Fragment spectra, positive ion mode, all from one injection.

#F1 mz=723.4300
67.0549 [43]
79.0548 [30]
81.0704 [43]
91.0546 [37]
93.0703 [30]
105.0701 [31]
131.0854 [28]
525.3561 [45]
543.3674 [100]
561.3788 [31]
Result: Mass differences fit C6H10O5 to 561.3788, C6H12O6 to 543.3674. Tentative formulas, best first: C39H63O12+, score 0.65. The first would be C39H62O12 as [M+H]+. Under C39H63O12+: assigned ions: 561.3788 C33H53O7+, 543.3674 C33H51O6+, 525.3561 C33H49O5+, 131.0854 C10H11+, 105.0701 C8H9+, 93.0703 C7H9+, 91.0546 C7H7+, 81.0704 C6H9+, 79.0548 C6H7+, 67.0549 C5H7+. Collision energy 27.5.

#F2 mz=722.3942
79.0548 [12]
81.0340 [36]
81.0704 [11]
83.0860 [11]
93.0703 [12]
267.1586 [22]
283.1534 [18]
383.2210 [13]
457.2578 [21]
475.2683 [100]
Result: Tentative composition C34H60NO15+. Collision energy 27.5.
Peaks: 79.0548 C6H7+; 81.0340 C5H5O+; 81.0704 C6H9+; 83.0860 C6H11+; 93.0703 C7H9+; 267.1586 C15H23O4+; 283.1534 C15H23O5+; 383.2210 C24H31O4+

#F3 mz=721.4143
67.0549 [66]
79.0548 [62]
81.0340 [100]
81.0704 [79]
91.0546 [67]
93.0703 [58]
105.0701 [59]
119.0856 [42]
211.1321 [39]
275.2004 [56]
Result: C39H61O12+; most likely C39H60O12 as [M+H]+. No structure assigned. Collision energy 27.5.
Peaks: 67.0549 C5H7+; 79.0548 C6H7+; 81.0340 C5H5O+; 81.0704 C6H9+; 91.0546 C7H7+; 93.0703 C7H9+; 105.0701 C8H9+; 119.0856 C9H11+; 275.2004 C18H27O2+

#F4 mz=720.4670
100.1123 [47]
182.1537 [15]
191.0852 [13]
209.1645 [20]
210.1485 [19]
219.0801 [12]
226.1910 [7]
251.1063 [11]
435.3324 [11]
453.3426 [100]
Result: Fragments with one fitting formula: 100.1123 C6H14N+. Collision energy 27.5.

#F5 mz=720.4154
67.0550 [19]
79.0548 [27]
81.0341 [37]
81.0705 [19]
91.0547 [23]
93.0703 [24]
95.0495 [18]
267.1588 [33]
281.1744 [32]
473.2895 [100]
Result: Tentative composition C35H62NO14+. Collision energy 27.5.
Peaks: 67.0550 C5H7+; 79.0548 C6H7+; 81.0341 C5H5O+; 81.0705 C6H9+; 91.0547 C7H7+; 93.0703 C7H9+; 95.0495 C6H7O+; 267.1588 C15H23O4+; 281.1744 C16H25O4+

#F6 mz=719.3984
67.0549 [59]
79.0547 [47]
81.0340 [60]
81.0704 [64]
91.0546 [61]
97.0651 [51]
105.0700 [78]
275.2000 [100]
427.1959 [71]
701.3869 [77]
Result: Fragments with one fitting formula: 105.0700 C8H9+, 97.0651 C6H9O+, 91.0546 C7H7+, 81.0704 C6H9+, 81.0340 C5H5O+, 79.0547 C6H7+, 67.0549 C5H7+. Collision energy 27.5.

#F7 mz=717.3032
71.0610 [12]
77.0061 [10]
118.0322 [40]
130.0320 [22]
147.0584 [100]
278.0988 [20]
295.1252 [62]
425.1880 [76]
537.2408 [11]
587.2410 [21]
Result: Mass differences fit C6H12O6 to 537.2408. Fragments with one fitting formula: 71.0610 C3H7N2+. Collision energy 27.5.

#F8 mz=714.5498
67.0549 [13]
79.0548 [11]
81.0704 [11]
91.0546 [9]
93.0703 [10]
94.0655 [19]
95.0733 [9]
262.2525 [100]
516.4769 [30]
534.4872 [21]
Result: A weak lead: HexCer 34:2;O3, C40H75NO9, [M+H]+. Collision energy 27.5.
Peaks: 67.0549 C5H7+; 79.0548 C6H7+; 81.0704 C6H9+; 91.0546 C7H7+; 93.0703 C7H9+; 94.0655 C6H8N+; 262.2525 C18H32N+; 516.4769 C34H62NO2+; 534.4872 C34H64NO3+

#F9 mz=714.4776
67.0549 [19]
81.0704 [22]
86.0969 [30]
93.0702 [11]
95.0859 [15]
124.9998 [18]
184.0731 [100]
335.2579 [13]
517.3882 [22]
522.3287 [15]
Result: Fragments with one fitting formula: 95.0859 C7H11+, 93.0702 C7H9+, 86.0969 C5H12N+, 81.0704 C6H9+, 67.0549 C5H7+. Collision energy 27.5.

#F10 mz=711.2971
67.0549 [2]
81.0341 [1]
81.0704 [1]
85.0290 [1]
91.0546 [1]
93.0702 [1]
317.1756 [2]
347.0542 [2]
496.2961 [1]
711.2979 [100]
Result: Tentative composition C36H48NaO13+. Collision energy 27.5.
Peaks: 67.0549 C5H7+; 81.0341 C5H5O+; 81.0704 C6H9+; 85.0290 C4H5O2+; 91.0546 C7H7+; 93.0702 C7H9+; 317.1756 C19H25O4+; 711.2979 precursor

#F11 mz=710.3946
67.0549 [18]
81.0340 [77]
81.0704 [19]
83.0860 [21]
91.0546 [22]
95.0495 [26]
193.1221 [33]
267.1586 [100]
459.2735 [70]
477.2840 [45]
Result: Fragments with one fitting formula: 95.0495 C6H7O+, 91.0546 C7H7+, 83.0860 C6H11+, 81.0704 C6H9+, 81.0340 C5H5O+, 67.0549 C5H7+. Collision energy 27.5.

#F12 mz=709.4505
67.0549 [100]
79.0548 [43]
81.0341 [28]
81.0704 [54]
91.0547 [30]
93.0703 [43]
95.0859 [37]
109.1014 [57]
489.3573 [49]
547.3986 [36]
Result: Tentative composition C39H65O11+. Collision energy 27.5.
Peaks: 67.0549 C5H7+; 79.0548 C6H7+; 81.0341 C5H5O+; 81.0704 C6H9+; 91.0547 C7H7+; 93.0703 C7H9+; 95.0859 C7H11+; 109.1014 C8H13+; 489.3573 C30H49O5+; 547.3986 C33H55O6+

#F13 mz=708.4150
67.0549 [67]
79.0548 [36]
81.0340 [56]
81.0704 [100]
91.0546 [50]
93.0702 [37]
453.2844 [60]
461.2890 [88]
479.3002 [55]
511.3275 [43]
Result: Tentative composition C34H62NO14+. Collision energy 27.5.
Peaks: 67.0549 C5H7+; 79.0548 C6H7+; 81.0340 C5H5O+; 81.0704 C6H9+; 91.0546 C7H7+; 93.0702 C7H9+; 453.2844 C25H41O7+; 511.3275 C28H47O8+

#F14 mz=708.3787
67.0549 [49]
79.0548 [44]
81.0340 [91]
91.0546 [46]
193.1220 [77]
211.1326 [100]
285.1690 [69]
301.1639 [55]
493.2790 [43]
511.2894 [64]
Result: C33H58NO15+; most likely C33H54O15 as [M+NH4]+. No structure assigned. Collision energy 27.5.
Peaks: 67.0549 C5H7+; 79.0548 C6H7+; 81.0340 C5H5O+; 91.0546 C7H7+; 193.1220 C12H17O2+; 211.1326 C12H19O3+; 285.1690 C15H25O5+; 301.1639 C15H25O6+; 511.2894 C27H43O9+

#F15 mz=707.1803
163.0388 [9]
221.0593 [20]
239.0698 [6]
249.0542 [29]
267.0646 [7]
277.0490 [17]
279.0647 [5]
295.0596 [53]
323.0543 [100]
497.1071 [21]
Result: [M+H]+ of C32H34O18; a weak lead is O=C(C=Cc1cc(O)c2c(c1)C(C(=O)OC1CC(O)(C(=O)O)CC(O)C1O)C(c1ccc(O)c(O)c1)O2)OC1CC(O)(C(=O)O)CC(O)C1O or something close to it. Collision energy 27.5.
Peaks: 163.0388 C9H7O3+; 221.0593 C15H9O2+; 239.0698 C15H11O3+; 249.0542 C16H9O3+; 267.0646 C16H11O4+; 277.0490 C17H9O4+; 279.0647 C17H11O4+; 295.0596 C17H11O5+; 323.0543 C18H11O6+; 497.1071 C25H21O11+

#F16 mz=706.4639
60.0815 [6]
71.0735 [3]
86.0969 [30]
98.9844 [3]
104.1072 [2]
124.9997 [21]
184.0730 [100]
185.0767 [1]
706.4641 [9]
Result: Ion formula C36H69NO10P+; adduct and structure open. Class: Glycerophospholipids. Collision energy 27.5.
Peaks: 60.0815 C3H10N+; 86.0969 C5H12N+; 124.9997 C2H6O4P+; 184.0730 C5H15NO4P+; 706.4641 precursor

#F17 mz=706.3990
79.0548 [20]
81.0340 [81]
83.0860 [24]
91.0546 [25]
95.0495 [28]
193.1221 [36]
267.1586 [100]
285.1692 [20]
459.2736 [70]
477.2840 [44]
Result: C34H60NO14+; most likely C34H56O14 as [M+NH4]+. No structure assigned. Collision energy 27.5.
Peaks: 79.0548 C6H7+; 81.0340 C5H5O+; 83.0860 C6H11+; 91.0546 C7H7+; 95.0495 C6H7O+; 193.1221 C12H17O2+; 267.1586 C15H23O4+; 285.1692 C15H25O5+

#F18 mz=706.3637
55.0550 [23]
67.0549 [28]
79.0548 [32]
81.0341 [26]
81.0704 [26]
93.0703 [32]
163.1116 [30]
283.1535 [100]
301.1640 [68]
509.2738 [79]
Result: A weak lead: MGDG 24:5;O5, C33H52O15, [M+NH4]+. Collision energy 27.5.
Peaks: 55.0550 C4H7+; 67.0549 C5H7+; 79.0548 C6H7+; 81.0341 C5H5O+; 81.0704 C6H9+; 93.0703 C7H9+; 163.1116 C11H15O+; 283.1535 C15H23O5+; 301.1640 C15H25O6+; 509.2738 C27H41O9+

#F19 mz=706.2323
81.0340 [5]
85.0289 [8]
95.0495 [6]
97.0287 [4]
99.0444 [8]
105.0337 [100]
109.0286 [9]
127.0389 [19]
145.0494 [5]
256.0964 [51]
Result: Tentative composition C33H40NO16+. Collision energy 27.5.
Peaks: 81.0340 C5H5O+; 85.0289 C4H5O2+; 95.0495 C6H7O+; 99.0444 C5H7O2+; 105.0337 C7H5O+; 109.0286 C6H5O2+; 127.0389 C6H7O3+; 145.0494 C6H9O4+; 256.0964 C15H14NO3+

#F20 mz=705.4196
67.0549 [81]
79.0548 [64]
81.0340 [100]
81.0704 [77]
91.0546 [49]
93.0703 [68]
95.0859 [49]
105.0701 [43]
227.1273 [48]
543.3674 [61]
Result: Mass differences fit C6H10O5 to 543.3674. Tentative formulas, best first: C39H61O11+, score 0.80. The first would be C39H60O11 as [M+H]+. Under C39H61O11+: peaks explained: 543.3674 C33H51O6+, 227.1273 C12H19O4+, 105.0701 C8H9+, 95.0859 C7H11+, 93.0703 C7H9+, 91.0546 C7H7+, 81.0704 C6H9+, 81.0340 C5H5O+, 79.0548 C6H7+, 67.0549 C5H7+. Collision energy 27.5.

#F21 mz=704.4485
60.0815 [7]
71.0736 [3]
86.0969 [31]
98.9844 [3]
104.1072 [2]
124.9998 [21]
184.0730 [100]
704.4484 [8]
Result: A weak lead: PC 28:3;O2, C36H66NO10P, [M+H]+. Collision energy 27.5.
Peaks: 60.0815 C3H10N+; 86.0969 C5H12N+; 124.9998 C2H6O4P+; 184.0730 C5H15NO4P+; 704.4484 precursor

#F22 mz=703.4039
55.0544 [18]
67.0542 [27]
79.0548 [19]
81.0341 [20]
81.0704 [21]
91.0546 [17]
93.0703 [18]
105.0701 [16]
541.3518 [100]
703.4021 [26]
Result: Mass differences fit C6H10O5 to 541.3518. Tentative formulas, best first: C39H59O11+, score 0.80. The first would be C39H58O11 as [M+H]+. Under C39H59O11+: main product ions: 541.3518 C33H49O6+, 105.0701 C8H9+, 93.0703 C7H9+, 91.0546 C7H7+, 81.0704 C6H9+, 81.0341 C5H5O+, 79.0548 C6H7+, 67.0542 C5H7+, 55.0544 C4H7+. Collision energy 27.5.

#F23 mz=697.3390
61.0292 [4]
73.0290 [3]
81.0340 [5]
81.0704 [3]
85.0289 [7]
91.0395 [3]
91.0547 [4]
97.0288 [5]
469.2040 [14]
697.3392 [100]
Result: A weak lead: MGDG 24:4;O4, C33H54O14, [M+Na]+. Collision energy 27.5.
Peaks: 61.0292 C2H5O2+; 73.0290 C3H5O2+; 81.0340 C5H5O+; 81.0704 C6H9+; 85.0289 C4H5O2+; 91.0395 C3H7O3+; 91.0547 C7H7+; 97.0288 C5H5O2+; 469.2040 C21H34NaO10+; 697.3392 precursor

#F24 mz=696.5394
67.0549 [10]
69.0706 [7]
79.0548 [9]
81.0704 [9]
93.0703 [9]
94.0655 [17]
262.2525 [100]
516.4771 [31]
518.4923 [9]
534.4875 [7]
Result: A weak lead: HexCer 34:3;O2, C40H73NO8, [M+H]+. Collision energy 27.5.
Peaks: 67.0549 C5H7+; 69.0706 C5H9+; 79.0548 C6H7+; 81.0704 C6H9+; 93.0703 C7H9+; 94.0655 C6H8N+; 262.2525 C18H32N+; 516.4771 C34H62NO2+; 518.4923 C34H64NO2+; 534.4875 C34H64NO3+

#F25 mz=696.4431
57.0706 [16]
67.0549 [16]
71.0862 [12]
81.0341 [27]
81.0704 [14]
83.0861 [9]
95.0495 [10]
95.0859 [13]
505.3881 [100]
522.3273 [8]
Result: Tentative formulas, best first: C34H67NO11P+, score 0.57. The first would be C34H66NO11P as [M+H]+. Under C34H67NO11P+: fragment formulas: 505.3881 C31H53O5+, 95.0859 C7H11+, 95.0495 C6H7O+, 83.0861 C6H11+, 81.0704 C6H9+, 81.0341 C5H5O+, 71.0862 C5H11+, 67.0549 C5H7+, 57.0706 C4H9+. Collision energy 27.5.

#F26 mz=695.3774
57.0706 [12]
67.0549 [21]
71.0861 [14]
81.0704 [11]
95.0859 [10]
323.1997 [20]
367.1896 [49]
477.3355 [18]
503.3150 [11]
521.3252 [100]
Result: Tentative formulas, best first: C40H55O10+, score 0.65. The first would be C40H54O10 as [M+H]+. Under C40H55O10+: assigned ions: 521.3252 C33H45O5+, 503.3150 C33H43O4+, 477.3355 C32H45O3+, 367.1896 C23H27O4+, 323.1997 C22H27O2+, 95.0859 C7H11+, 81.0704 C6H9+, 71.0861 C5H11+, 67.0549 C5H7+, 57.0706 C4H9+. Collision energy 27.5.

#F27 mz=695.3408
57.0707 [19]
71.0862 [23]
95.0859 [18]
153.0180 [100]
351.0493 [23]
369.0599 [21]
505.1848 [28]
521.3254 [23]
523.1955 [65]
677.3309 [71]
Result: Mass differences fit H2O to 677.3309. Tentative formulas, best first: C39H51O11+, score 0.75; C37H52NaO11+, score 0.12. The first would be C39H50O11 as [M+H]+. Under C39H51O11+: peaks explained: 677.3309 C39H49O10+, 523.1955 C29H31O9+, 521.3254 C33H45O5+, 505.1848 C29H29O8+, 369.0599 C19H13O8+, 351.0493 C19H11O7+, 153.0180 C7H5O4+, 95.0859 C7H11+, 71.0862 C5H11+, 57.0707 C4H9+. Collision energy 27.5.

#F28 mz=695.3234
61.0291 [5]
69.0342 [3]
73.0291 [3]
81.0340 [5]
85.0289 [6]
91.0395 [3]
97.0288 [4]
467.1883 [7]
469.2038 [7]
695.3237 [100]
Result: Tentative composition C33H52NaO14+. Collision energy 27.5.
Peaks: 61.0291 C2H5O2+; 69.0342 C4H5O+; 73.0291 C3H5O2+; 81.0340 C5H5O+; 85.0289 C4H5O2+; 91.0395 C3H7O3+; 97.0288 C5H5O2+; 467.1883 C21H32NaO10+; 469.2038 C21H34NaO10+; 695.3237 precursor

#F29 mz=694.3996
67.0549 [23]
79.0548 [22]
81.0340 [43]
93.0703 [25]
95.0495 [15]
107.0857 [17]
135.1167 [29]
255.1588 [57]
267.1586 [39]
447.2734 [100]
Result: C33H60NO14+; most likely C33H56O14 as [M+NH4]+. No structure assigned. Collision energy 27.5.
Peaks: 67.0549 C5H7+; 79.0548 C6H7+; 81.0340 C5H5O+; 93.0703 C7H9+; 95.0495 C6H7O+; 107.0857 C8H11+; 135.1167 C10H15+; 255.1588 C14H23O4+; 267.1586 C15H23O4+

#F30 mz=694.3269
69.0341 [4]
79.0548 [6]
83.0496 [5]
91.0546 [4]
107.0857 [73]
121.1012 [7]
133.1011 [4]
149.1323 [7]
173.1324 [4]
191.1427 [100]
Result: Tentative composition C31H52NO16+. Collision energy 27.5.
Peaks: 79.0548 C6H7+; 83.0496 C5H7O+; 91.0546 C7H7+; 107.0857 C8H11+; 121.1012 C9H13+; 149.1323 C11H17+; 191.1427 C13H19O+

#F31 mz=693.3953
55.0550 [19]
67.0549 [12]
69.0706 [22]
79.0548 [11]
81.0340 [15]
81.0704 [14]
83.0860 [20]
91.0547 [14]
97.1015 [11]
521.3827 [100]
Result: Tentative composition C34H62O12P+. Collision energy 27.5.
Peaks: 55.0550 C4H7+; 67.0549 C5H7+; 69.0706 C5H9+; 79.0548 C6H7+; 81.0340 C5H5O+; 81.0704 C6H9+; 83.0860 C6H11+; 91.0547 C7H7+; 97.1015 C7H13+; 521.3827 C31H53O6+

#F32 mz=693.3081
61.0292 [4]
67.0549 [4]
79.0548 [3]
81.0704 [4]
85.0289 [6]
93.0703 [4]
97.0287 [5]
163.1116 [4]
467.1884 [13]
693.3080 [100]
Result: Fragments with one fitting formula: 97.0287 C5H5O2+, 93.0703 C7H9+, 85.0289 C4H5O2+, 81.0704 C6H9+, 79.0548 C6H7+, 67.0549 C5H7+. Tentative formulas, best first: C33H50NaO14+, score 0.27. Collision energy 27.5.

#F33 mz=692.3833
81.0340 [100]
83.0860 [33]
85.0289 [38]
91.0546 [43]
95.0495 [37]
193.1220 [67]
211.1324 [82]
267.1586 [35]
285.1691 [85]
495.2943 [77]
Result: A weak lead: MGDG 24:4;O4, C33H54O14, [M+NH4]+. Collision energy 27.5.
Peaks: 81.0340 C5H5O+; 83.0860 C6H11+; 85.0289 C4H5O2+; 91.0546 C7H7+; 95.0495 C6H7O+; 193.1220 C12H17O2+; 211.1324 C12H19O3+; 267.1586 C15H23O4+; 285.1691 C15H25O5+; 495.2943 C27H43O8+

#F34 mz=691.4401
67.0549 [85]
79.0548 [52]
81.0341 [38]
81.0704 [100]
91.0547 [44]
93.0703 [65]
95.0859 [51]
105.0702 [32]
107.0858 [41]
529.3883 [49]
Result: Tentative composition C39H63O10+. Collision energy 27.5.
Peaks: 67.0549 C5H7+; 79.0548 C6H7+; 81.0341 C5H5O+; 81.0704 C6H9+; 91.0547 C7H7+; 93.0703 C7H9+; 95.0859 C7H11+; 105.0702 C8H9+; 107.0858 C8H11+; 529.3883 C33H53O5+

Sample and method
Species named by the depositors: Houttuynia cordata
Acquired on: Q Exactive
Dataset: Reference metabolome of Houttuynia cordata, several tissues, redundant spectra removed
